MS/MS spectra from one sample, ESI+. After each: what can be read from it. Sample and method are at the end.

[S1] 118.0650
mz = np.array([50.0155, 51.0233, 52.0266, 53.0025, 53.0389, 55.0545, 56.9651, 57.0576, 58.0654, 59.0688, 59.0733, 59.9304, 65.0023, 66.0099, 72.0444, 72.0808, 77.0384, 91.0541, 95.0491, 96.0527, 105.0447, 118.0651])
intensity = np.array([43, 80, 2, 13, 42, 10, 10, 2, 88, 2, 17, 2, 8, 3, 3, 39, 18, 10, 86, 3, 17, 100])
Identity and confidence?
The ion is C8H8N+. Retention time: 4.6 min.

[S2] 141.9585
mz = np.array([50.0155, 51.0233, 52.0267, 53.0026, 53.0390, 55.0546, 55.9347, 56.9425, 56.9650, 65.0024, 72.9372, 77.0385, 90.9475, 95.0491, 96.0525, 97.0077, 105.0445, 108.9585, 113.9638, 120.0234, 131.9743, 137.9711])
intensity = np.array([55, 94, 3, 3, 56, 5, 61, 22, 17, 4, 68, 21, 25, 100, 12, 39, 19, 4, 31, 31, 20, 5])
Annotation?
Probably not a sample metabolite as such: iron adduct ion, FeC3H4NO2+. Retention time: 4.6 min.

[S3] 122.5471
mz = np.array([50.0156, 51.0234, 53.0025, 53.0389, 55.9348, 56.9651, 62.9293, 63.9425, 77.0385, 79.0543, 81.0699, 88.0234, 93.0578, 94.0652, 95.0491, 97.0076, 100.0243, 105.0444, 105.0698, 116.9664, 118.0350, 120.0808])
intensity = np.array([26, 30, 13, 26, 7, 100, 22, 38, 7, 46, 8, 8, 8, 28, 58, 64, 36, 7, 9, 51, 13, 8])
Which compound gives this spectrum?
No annotation. Retention time: 4.6 min.

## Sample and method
Sample origin: Homo sapiens
Mass spectrometer: Q Exactive
Material: plasma
Clinical group: first episode psychosis
Project: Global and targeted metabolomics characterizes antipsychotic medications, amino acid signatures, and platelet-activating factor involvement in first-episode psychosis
